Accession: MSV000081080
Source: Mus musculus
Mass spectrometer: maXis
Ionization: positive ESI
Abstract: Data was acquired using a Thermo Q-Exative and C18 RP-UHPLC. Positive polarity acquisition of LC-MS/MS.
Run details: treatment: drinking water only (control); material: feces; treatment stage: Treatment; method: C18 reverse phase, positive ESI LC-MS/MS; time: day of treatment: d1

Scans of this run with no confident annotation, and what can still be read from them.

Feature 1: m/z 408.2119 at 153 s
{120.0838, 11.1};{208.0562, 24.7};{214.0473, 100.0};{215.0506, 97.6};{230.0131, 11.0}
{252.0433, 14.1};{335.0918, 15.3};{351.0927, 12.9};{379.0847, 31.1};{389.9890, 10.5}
Ion formula probably C20H30N3O6+. This scan alone may not settle the call.

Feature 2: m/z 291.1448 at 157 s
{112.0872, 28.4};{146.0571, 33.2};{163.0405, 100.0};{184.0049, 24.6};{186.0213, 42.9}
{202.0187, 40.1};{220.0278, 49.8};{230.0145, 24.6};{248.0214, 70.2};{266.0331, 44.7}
Ion formula probably C14H19N4O3+. This scan alone may not settle the call. Much of the strong signal is not assigned to this ion.

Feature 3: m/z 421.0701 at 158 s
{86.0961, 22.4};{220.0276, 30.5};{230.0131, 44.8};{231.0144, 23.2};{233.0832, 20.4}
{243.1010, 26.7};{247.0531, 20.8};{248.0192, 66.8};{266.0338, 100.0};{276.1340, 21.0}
Low-mass fragments fit 86.0961 C5H12N+.

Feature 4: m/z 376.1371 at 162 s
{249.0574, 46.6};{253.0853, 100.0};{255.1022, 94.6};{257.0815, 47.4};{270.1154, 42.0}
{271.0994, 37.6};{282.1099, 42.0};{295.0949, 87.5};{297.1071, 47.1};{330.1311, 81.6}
Ion formula probably C19H22NO7+. This scan alone may not settle the call.

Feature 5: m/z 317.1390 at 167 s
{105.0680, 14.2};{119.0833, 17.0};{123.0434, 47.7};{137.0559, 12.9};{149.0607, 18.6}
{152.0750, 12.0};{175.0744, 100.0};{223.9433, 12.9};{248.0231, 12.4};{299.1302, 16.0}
Unknown.

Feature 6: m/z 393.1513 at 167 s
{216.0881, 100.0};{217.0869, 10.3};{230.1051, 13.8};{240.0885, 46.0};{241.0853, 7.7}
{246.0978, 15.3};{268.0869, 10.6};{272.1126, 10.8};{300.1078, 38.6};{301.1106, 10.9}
Tentatively COC(=O)NC(C(=O)OC)C(O)Cc1c(C)nc2n(C)c3nc[nH]c3c(=O)n12 (C16H20N6O6, [M+H]+). (p = 0.61).
Candidates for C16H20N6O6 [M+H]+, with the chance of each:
- COC(=O)NC(C(=O)OC)C(O)Cc1c(C)nc2n(C)c3nc[nH]c3c(=O)n12 61%
- COC(=O)NC(CC(O)c1c(C)nc2n(C)c3nc[nH]c3c(=O)n12)C(=O)OC (in silico) 3%
- other 36%
Peaks:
- 216.0881 C10H10N5O+
- 230.1051 C13H14N2O2+•
- 240.0885 C12H10N5O+
- 300.1078 C14H14N5O3+ (loss of C2H7NO3)

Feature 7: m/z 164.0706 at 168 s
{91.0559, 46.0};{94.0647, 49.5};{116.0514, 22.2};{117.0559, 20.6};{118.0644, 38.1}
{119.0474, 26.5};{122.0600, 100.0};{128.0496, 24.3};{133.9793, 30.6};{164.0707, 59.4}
Likely formula C9H9NO2 ([M+H]+, ion C9H10NO2+).

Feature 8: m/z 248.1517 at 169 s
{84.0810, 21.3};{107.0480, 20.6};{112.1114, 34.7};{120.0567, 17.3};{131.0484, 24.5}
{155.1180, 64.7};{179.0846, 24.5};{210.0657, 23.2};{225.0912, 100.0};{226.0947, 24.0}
Low-mass fragments fit 155.1180 C8H15N2O+, 112.1114 C7H14N+, 84.0810 C5H10N+.

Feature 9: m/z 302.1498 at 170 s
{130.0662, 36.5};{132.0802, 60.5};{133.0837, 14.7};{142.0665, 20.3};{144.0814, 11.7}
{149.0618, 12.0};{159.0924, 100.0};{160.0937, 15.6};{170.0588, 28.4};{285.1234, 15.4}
[M+H]+ of C16H19N3O3; probably trp-pro, NC(Cc1c[nH]c2ccccc12)C(=O)N1CCCC1C(=O)O or a near isomer. Likely class: Carboxylic acids and derivatives. (p = 0.76).
Candidates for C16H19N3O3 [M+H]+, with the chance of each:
- trp-pro, NC(Cc1c[nH]c2ccccc12)C(=O)N1CCCC1C(=O)O 47%
- COC(=O)C1(NC(=O)C(N)Cc2c[nH]c3ccccc23)CC1 4%
- NC(Cc1cc2ccccc2[nH]1)C(=O)N1CCCC1C(=O)O 4%
- other 45%
Peaks:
- 132.0802 C9H10N+
- 144.0814 C10H10N+
- 159.0924 C10H11N2+
- 170.0588 C11H8NO+
- 285.1234 C16H17N2O3+ (loss of NH3)

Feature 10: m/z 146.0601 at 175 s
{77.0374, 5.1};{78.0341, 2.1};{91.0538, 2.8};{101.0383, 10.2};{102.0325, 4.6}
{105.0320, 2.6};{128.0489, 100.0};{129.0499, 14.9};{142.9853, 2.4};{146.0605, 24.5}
The ion is C9H8NO+. This scan alone may not settle the call. (p = 0.98).
Peaks:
- 101.0383 C8H5+ (loss of CH3NO)
- 128.0489 C9H6N+ (loss of H2O)
- 146.0605 C9H8NO+ (precursor)

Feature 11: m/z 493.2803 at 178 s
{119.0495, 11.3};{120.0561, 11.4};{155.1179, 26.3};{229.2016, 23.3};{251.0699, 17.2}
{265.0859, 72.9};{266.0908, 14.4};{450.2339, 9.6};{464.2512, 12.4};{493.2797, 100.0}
Tentatively O=C1CC2NCCCNCCCCN(CCCN1)C(=O)C1c3c(cccc32)OC1c1ccc(O)cc1 or a related isomer (C28H36N4O4, [M+H]+). (p = 0.51).
Candidates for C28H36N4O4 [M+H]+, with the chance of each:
- O=C1C2c3cc(ccc3OC2c2ccc(O)cc2)C2CC(O)=NCCCN1CCCCNCCCN2 27%
- O=C1CC2NCCCNCCCCN(CCCN1)C(=O)C=Cc1ccc(O)c(c1)Oc1ccc2cc1 15%
- O=C1CC2NCCCNCCCCN(CCCN1)C(=O)C1c3c(cccc32)OC1c1ccc(O)cc1 14%
- other 44%
Peaks:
- 119.0495 C8H7O+
- 120.0561 C6H6N3+
- 155.1179 C8H15N2O+
- 229.2016 C11H25N4O+
- 251.0699 C16H11O3+
- 265.0859 C17H13O3+
- 464.2512 C27H34N3O4+ (loss of CH3N)
- 493.2797 C28H37N4O4+ (precursor)

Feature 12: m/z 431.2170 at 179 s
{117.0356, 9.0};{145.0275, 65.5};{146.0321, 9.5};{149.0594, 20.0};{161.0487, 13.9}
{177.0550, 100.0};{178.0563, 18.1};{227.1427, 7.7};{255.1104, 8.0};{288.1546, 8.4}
Ion formula probably C23H31N2O6+. (p = 0.56).
Peaks:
- 145.0275 C9H5O2+
- 149.0594 C9H9O2+
- 177.0550 C10H9O3+
- 227.1427 C16H19O+

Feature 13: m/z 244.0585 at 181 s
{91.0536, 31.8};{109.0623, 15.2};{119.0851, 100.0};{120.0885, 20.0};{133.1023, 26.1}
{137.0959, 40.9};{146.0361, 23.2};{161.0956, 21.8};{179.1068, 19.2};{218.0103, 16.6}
Ion formula probably C11H11NNaO4+. This ion alone may not settle the call.

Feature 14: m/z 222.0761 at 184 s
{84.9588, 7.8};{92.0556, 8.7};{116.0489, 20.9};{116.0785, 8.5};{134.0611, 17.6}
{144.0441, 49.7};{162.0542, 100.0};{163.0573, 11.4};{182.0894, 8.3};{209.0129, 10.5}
Likely formula C11H11NO4 ([M+H]+, ion C11H12NO4+). (p = 0.76).
Peaks:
- 116.0489 C8H6N+
- 144.0441 C9H6NO+ (loss of C2H6O3)
- 162.0542 C9H8NO2+ (loss of C2H4O2)

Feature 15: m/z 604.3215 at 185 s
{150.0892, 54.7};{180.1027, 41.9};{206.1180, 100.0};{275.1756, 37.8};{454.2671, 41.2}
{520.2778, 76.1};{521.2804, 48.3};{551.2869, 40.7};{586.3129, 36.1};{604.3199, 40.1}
No confident match or formula.

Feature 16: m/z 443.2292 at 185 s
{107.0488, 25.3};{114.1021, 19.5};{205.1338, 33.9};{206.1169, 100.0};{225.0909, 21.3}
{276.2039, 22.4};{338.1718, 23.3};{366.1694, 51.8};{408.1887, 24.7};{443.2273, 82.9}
Low-mass fragments fit 114.1021 C5H12N3+.

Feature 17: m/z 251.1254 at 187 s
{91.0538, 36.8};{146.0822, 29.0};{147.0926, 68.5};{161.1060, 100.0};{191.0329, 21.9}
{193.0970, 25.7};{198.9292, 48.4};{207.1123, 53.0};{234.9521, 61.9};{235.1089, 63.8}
Ion formula probably C12H20NaO4+. The call may need more than this one scan. Much of the strong signal is not assigned to this ion.

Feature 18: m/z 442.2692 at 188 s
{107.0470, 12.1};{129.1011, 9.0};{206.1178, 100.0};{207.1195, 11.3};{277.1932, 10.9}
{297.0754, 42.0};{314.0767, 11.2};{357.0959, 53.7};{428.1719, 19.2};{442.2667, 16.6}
Ion formula probably C25H36N3O4+. This scan alone may not settle the call.

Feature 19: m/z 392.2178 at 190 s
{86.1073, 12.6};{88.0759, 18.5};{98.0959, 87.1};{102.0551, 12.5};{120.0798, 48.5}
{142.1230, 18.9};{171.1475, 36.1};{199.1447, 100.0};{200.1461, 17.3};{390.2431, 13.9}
Ion formula probably C20H30N3O5+. This scan alone may not settle the call. (p = 0.78).
Peaks:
- 88.0759 C4H10NO+
- 98.0959 C6H12N+
- 102.0551 C4H8NO2+
- 120.0798 C8H10N+
- 142.1230 C8H16NO+
- 199.1447 C10H19N2O2+

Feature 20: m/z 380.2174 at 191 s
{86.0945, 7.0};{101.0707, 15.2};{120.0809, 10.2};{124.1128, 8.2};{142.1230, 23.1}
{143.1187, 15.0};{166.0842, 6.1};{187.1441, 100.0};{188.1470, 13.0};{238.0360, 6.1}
Likely formula C19H29N3O5 ([M+H]+, ion C19H30N3O5+). This scan alone may not settle the call. (p = 0.72).
Candidates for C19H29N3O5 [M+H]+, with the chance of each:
- Thr-Leu-Phe, CC(C)CC(NC(=O)C(N)C(C)O)C(=O)NC(Cc1ccccc1)C(=O)O 10%
- Thr-Ile-Phe, CCC(C)C(NC(=O)C(N)C(C)O)C(=O)NC(Cc1ccccc1)C(=O)O 6%
- Leu-Thr-Phe, CC(C)CC(N)C(=O)NC(C(=O)NC(Cc1ccccc1)C(=O)O)C(C)O 5%
- other 79%
Peaks:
- 101.0707 C4H9N2O+
- 120.0809 C8H10N+
- 124.1128 C8H14N+
- 142.1230 C8H16NO+
- 187.1441 C9H19N2O2+

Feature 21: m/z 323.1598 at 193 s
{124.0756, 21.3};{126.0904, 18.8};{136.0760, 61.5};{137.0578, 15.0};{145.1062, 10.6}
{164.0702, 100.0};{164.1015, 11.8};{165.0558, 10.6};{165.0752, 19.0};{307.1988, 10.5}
Likely formula C16H22N2O5 ([M+H]+, ion C16H23N2O5+). (p = 0.76).
Peaks:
- 124.0756 C7H10NO+
- 126.0904 C7H12NO+
- 136.0760 C8H10NO+
- 164.0702 C9H10NO2+

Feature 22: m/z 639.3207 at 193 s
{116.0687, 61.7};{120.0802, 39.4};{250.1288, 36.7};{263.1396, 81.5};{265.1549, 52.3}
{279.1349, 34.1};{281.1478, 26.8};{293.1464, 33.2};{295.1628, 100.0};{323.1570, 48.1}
Ion formula probably C30H47N4O11+. (p = 0.71).
Candidates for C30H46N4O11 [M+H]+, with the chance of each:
- CC(C)CC(NC(=O)C(NCC(=O)C(O)C(O)C(O)CO)C(C)O)C(=O)NC(Cc1ccccc1)C(=O)N1CCCC1C(=O)O (in silico) 11%
- CCC(C)C(NC(=O)C(NCC(=O)C(O)C(O)C(O)CO)C(C)O)C(=O)NC(Cc1ccccc1)C(=O)N1CCCC1C(=O)O (in silico) 6%
- other 83%
Peaks:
- 120.0802 C8H10N+
- 250.1288 C10H20NO6+
- 263.1396 C14H19N2O3+
- 265.1549 C14H21N2O3+
- 279.1349 C14H19N2O4+
- 281.1478 C14H21N2O4+

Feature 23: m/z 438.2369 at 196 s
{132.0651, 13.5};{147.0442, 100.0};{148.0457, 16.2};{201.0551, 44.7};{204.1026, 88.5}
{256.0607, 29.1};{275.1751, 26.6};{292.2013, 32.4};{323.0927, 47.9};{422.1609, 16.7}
Tentatively Dicoumaroyl Spermidine, O=C(C=Cc1ccc(O)cc1)NCCCCNCCCNC(=O)C=Cc1ccc(O)cc1 or a related isomer (C25H31N3O4, [M+H]+). (p = 0.57).
Candidates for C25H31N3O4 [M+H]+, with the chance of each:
- Dicoumaroyl Spermidine, O=C(C=Cc1ccc(O)cc1)NCCCCNCCCNC(=O)C=Cc1ccc(O)cc1 26%
- O=C1CC(c2ccc(O)cc2)NCCCN(C(=O)C=Cc2ccc(O)cc2)CCCCN1 11%
- O=C1CC(c2ccc(O)cc2)NCCCCN(C(=O)C=Cc2ccc(O)cc2)CCCN1 (in silico) 3%
- other 60%
Peaks:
- 132.0651 C5H10NO3+
- 147.0442 C9H7O2+
- 201.0551 C12H9O3+
- 204.1026 C12H14NO2+
- 256.0607 C14H10NO4+
- 275.1751 C16H23N2O2+
- 292.2013 C16H26N3O2+

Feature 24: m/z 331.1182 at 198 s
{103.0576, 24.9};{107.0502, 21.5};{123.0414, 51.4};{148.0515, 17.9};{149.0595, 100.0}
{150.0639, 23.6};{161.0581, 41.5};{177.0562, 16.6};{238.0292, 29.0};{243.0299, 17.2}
The ion is C18H19O6+. This scan alone may not settle the call. Much of the strong signal is not assigned to this ion.

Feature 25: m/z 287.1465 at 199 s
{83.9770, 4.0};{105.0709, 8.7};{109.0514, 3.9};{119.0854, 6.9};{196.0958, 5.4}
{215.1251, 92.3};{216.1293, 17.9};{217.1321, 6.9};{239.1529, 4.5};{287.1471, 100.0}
Likely formula C12H24O6 ([M+Na]+, ion C12H24NaO6+). Likely class: Carboxylic acids and derivatives. This scan alone may not settle the call. (p = 0.92).
Candidates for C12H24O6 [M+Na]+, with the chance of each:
- 3-[2-[2-(2-propoxyethoxy)ethoxy]ethoxy]propanoic acid, CCCOCCOCCOCCOCCC(=O)O 24%
- CC(O)COC(C)COC(C)COC(C)C(=O)O (in silico) 5%
- other 71%
Peaks:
- 119.0854 C9H11+
- 215.1251 C9H20NaO4+ (loss of C3H4O2)
- 287.1471 C12H24NaO6+ (precursor)

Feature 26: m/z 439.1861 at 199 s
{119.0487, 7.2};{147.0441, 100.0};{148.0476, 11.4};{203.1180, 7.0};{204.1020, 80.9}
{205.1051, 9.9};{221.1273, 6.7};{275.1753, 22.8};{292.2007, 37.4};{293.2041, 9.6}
Likely formula C24H26N2O6 ([M+H]+, ion C24H27N2O6+). This scan alone may not settle the call. (p = 0.70).
Peaks:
- 119.0487 C8H7O+
- 147.0441 C9H7O2+
- 203.1180 C12H15N2O+
- 204.1020 C12H14NO2+
- 221.1273 C12H17N2O2+
- 275.1753 C16H23N2O2+

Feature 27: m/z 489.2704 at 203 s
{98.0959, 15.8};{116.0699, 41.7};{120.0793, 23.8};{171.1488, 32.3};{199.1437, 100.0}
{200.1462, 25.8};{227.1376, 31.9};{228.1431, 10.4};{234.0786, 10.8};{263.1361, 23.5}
Ion formula probably C25H37N4O6+. (p = 0.54).
Peaks:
- 98.0959 C6H12N+
- 116.0699 C5H10NO2+
- 171.1488 C9H19N2O+
- 199.1437 C10H19N2O2+
- 227.1376 C11H19N2O3+
- 234.0786 C15H10N2O+•

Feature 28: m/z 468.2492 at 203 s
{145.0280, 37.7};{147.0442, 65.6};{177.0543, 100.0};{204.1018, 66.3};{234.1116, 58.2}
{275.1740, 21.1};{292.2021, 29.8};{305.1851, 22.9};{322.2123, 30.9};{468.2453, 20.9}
Tentatively COc1cc(C=CC(=O)NCCCCNCCCNC(=O)C=Cc2ccc(O)cc2)ccc1O or a related isomer (C26H33N3O5, [M+H]+). (p = 0.52).
Candidates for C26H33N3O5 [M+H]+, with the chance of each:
- COc1cc(C=CC(=O)N(CCCCN)CCCNC(=O)C=Cc2ccc(O)cc2)ccc1O 8%
- COc1cc(C=CC(=O)NCCCNCCCCNC(=O)C=Cc2ccc(O)cc2)ccc1O 6%
- COc1cc(C=CC(=O)NCCCCNCCCNC(=O)C=Cc2ccc(O)cc2)ccc1O 6%
- COc1cc(C=CC(=O)NCCCN(CCCCN)C(=O)C=Cc2ccc(O)cc2)ccc1O 3%
- other 77%
Peaks:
- 145.0280 C9H5O2+
- 147.0442 C9H7O2+
- 177.0543 C10H9O3+
- 204.1018 C12H14NO2+
- 234.1116 C13H16NO3+
- 275.1740 C16H23N2O2+
- 292.2021 C16H26N3O2+
- 305.1851 C17H25N2O3+
- 322.2123 C17H28N3O3+
- 468.2453 C26H34N3O5+ (precursor)

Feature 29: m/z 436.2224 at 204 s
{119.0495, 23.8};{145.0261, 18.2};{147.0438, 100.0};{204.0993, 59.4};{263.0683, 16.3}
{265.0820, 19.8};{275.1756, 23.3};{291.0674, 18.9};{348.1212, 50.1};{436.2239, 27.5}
Ion formula probably C25H30N3O4+. (p = 0.63).
Peaks:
- 119.0495 C8H7O+
- 147.0438 C9H7O2+
- 263.0683 C15H9N3O2+•
- 275.1756 C16H23N2O2+
- 348.1212 C21H18NO4+ (loss of C4H12N2)
- 436.2239 C25H30N3O4+ (precursor)

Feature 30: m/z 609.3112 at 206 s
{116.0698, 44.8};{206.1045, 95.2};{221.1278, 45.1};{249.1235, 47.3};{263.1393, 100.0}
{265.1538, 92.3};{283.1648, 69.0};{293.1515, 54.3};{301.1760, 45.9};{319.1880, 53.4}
Likely formula C29H44N4O10 ([M+H]+, ion C29H45N4O10+). (p = 0.87).
Peaks:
- 116.0698 C5H10NO2+
- 206.1045 C11H14N2O2+•
- 221.1278 C12H17N2O2+
- 249.1235 C13H17N2O3+
- 263.1393 C14H19N2O3+
- 265.1538 C14H21N2O3+
- 283.1648 C14H23N2O4+
- 293.1515 C18H19N3O+•
- 301.1760 C14H25N2O5+
- 319.1880 C17H25N3O3+•
